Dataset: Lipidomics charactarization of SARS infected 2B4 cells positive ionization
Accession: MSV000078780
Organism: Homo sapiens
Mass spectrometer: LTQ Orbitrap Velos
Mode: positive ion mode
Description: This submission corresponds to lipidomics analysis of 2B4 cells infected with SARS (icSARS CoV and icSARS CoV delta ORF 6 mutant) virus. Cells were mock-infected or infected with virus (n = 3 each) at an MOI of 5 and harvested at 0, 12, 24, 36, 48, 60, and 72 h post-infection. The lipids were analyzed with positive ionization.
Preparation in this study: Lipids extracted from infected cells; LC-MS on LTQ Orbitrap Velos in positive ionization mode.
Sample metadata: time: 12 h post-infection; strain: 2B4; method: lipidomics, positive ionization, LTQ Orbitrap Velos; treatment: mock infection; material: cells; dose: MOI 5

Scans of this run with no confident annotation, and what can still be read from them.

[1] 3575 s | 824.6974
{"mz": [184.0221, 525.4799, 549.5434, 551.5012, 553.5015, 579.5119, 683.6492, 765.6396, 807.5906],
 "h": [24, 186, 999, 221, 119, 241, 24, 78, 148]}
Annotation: Ion formula probably C49H94NO8+. This scan alone may not settle the call.

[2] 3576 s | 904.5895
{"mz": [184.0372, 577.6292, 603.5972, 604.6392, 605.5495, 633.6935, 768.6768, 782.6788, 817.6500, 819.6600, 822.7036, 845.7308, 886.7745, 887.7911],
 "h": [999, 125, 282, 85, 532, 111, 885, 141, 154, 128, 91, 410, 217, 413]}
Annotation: Ion formula probably C47H87NO13P+.

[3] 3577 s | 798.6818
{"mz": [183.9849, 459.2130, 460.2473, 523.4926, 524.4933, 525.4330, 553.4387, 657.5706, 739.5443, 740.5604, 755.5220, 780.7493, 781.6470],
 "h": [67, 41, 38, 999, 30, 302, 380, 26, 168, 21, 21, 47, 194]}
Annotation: Ion formula probably C47H92NO8+. This scan alone may not settle the call.

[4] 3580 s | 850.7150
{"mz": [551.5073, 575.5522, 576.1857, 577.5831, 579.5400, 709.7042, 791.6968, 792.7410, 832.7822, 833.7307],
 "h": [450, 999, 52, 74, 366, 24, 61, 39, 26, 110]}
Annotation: Ion formula probably C51H96NO8+. This scan alone may not settle the call.

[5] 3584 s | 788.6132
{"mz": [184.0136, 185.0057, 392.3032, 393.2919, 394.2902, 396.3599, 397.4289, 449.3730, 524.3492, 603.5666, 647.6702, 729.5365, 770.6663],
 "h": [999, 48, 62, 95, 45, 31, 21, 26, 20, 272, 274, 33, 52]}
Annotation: Ion formula probably C44H87NO8P+. This scan alone may not settle the call.

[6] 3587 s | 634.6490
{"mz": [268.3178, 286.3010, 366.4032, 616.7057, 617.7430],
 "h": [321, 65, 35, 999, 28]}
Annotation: Ion formula probably C42H84NO2+. This scan alone may not settle the call. Much of the strong signal is not assigned to this ion.

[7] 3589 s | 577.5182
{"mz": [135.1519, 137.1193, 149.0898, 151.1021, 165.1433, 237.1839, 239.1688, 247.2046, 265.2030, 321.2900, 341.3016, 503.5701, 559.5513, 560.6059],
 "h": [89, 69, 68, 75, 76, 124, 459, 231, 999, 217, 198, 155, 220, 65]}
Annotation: Composition C37H69O4+; not identified further. This scan alone may not settle the call. Much of the strong signal is not assigned to this ion.

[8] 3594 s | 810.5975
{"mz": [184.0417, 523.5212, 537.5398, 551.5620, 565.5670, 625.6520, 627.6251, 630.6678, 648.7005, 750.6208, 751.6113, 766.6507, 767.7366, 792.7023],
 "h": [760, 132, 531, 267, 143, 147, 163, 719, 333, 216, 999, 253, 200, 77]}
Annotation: Ion formula probably C44H86NNaO8P+. Another ion of the same compound would help confirm this.

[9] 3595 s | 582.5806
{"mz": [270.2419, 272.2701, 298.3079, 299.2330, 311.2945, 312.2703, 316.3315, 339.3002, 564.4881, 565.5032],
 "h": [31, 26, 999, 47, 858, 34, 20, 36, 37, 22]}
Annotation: Ion formula probably C37H76NO3+.

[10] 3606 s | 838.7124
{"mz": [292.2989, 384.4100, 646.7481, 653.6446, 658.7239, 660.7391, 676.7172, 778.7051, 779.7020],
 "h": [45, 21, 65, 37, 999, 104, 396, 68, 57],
 "label": ["C20H38N+", "", "", "", "C46H92N+", "C46H94N+", "", "", ""]}
Annotation: Likely formula C50H95NO8 ([M+H]+, ion C50H96NO8+). This scan alone may not settle the call.

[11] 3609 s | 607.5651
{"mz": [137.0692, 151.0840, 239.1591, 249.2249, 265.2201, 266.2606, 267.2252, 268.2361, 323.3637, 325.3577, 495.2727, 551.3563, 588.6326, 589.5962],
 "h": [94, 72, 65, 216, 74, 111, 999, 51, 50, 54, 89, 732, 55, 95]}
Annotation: Composition C39H75O4+; not identified further. This scan alone may not settle the call.

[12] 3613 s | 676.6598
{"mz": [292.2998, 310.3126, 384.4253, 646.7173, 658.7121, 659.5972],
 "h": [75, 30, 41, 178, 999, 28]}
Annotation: Composition C44H86NO3+; not identified further. This scan alone may not settle the call. Much of the strong signal is not assigned to this ion.

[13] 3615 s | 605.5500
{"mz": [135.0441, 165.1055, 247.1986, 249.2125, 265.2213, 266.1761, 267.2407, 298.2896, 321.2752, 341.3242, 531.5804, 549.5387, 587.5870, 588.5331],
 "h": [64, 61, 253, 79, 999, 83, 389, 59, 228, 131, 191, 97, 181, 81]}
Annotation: Composition C39H73O4+; not identified further. This scan alone may not settle the call.

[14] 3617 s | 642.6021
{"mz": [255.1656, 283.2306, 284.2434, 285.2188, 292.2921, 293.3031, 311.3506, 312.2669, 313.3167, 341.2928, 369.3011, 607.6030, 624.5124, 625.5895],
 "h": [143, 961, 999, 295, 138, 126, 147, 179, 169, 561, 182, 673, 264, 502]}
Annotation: Ion formula probably C39H80NO5+.

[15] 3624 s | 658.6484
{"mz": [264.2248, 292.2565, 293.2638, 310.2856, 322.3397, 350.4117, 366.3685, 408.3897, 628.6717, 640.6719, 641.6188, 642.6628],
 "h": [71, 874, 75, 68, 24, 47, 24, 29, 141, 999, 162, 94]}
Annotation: Composition C44H84NO2+; not identified further. This scan alone may not settle the call. Much of the strong signal is not assigned to this ion.

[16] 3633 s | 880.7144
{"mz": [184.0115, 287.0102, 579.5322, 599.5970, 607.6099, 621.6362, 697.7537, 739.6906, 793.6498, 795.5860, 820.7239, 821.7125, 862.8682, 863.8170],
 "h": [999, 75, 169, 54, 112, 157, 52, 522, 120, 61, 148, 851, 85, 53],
 "label": ["", "", "C37H71O4+", "C38H79O4+", "", "", "", "", "", "", "", "C51H98O5P+ loss of CHNO2", "", ""]}
Annotation: Ion formula probably C52H99NO7P+.

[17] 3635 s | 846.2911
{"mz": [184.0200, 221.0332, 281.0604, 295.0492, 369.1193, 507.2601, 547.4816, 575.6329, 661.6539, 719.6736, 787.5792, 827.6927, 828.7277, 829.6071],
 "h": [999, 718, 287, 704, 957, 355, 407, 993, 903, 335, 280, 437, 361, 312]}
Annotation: Likely siloxane background ion. This scan alone may not settle the call.

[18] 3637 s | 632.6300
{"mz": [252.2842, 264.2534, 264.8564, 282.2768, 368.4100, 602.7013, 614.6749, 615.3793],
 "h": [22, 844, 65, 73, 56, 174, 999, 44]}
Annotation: Composition C42H82NO2+; not identified further. This scan alone may not settle the call. Much of the strong signal is not assigned to this ion.

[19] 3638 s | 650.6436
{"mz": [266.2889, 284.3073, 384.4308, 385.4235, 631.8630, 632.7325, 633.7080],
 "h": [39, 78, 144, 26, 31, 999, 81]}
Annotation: Ion formula probably C42H84NO3+. This scan alone may not settle the call.

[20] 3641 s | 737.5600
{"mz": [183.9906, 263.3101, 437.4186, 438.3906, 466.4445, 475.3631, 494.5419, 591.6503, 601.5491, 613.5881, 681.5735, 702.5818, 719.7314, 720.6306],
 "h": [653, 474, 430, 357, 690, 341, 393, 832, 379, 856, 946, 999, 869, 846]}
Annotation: Ion formula probably C42H78N2O6P+. This scan alone may not settle the call.

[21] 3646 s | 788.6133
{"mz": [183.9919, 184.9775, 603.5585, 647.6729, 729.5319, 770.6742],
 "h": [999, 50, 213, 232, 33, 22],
 "label": ["C7H5O4P+•", "", "C39H73NO3+•", "", "", ""]}
Annotation: A weak lead: PC 36:1, C44H86NO8P, [M+H]+. This scan alone may not settle the call.

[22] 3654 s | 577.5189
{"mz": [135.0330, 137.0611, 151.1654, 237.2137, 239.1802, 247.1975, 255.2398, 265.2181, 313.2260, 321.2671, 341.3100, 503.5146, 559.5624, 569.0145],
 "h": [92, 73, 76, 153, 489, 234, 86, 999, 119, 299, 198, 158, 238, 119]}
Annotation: Composition C37H69O4+; not identified further. This scan alone may not settle the call.

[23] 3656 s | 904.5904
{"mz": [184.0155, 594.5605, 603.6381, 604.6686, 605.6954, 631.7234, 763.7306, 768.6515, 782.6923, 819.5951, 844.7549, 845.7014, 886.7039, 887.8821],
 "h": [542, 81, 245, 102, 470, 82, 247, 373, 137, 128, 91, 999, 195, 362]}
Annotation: Ion formula probably C47H87NO13P+. Much of the strong signal is not assigned to this ion.

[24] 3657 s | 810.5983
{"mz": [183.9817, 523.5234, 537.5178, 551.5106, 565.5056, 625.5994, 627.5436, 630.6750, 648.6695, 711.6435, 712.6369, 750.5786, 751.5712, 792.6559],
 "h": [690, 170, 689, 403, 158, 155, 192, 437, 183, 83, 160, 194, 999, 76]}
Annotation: Ion formula probably C46H85NO8P+. Much of the strong signal is not assigned to this ion.

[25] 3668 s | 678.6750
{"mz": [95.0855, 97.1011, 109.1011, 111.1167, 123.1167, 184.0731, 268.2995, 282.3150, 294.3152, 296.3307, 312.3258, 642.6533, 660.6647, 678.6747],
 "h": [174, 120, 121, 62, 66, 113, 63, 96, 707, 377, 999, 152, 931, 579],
 "label": ["C7H11+", "C7H13+", "C8H13+", "C8H15+", "C9H15+", "", "C18H38N+", "C19H40N+", "C20H40N+", "C20H42N+", "C20H42NO+", "C44H84NO+ loss of 2 H2O", "C44H86NO2+ loss of H2O", "C44H88NO3+ precursor"]}
Annotation: A weak lead: Cer 44:1;O2, C44H87NO3, [M+H]+.

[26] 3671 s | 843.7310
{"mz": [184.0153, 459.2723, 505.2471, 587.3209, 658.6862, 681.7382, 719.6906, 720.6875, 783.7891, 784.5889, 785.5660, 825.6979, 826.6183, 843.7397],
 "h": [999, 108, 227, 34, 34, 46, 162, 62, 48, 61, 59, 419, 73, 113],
 "label": ["C7H7NO3P+", "", "", "", "", "", "", "", "", "", "", "", "", "C49H100N2O6P+ precursor"]}
Annotation: A weak lead: SM 44:1;O2, C49H99N2O6P, [M+H]+. This scan alone may not settle the call.

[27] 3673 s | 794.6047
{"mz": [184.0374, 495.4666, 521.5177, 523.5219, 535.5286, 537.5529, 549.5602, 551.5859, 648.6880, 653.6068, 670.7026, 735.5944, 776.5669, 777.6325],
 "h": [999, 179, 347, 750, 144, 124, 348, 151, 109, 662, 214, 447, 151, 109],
 "label": ["C4H11NO5P+", "", "", "C38H67+", "", "", "C37H73O2+", "", "", "", "", "C44H82NO5P+•", "", ""]}
Annotation: A weak lead: PC 38:3, C46H86NO8P, [M+H-H2O]+.

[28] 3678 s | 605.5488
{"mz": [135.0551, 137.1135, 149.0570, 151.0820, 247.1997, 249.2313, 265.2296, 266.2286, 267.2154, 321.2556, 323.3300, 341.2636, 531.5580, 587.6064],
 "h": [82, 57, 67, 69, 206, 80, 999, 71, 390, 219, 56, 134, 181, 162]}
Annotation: Ion formula probably C39H73O4+. This scan alone may not settle the call. Much of the strong signal is not assigned to this ion.

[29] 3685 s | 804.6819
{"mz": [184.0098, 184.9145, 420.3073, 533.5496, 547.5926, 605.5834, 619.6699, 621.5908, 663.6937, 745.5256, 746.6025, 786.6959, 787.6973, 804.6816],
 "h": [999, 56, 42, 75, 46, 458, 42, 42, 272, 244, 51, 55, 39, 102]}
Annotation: Ion formula probably C46H95NO7P+. This scan alone may not settle the call. Much of the strong signal is not assigned to this ion.
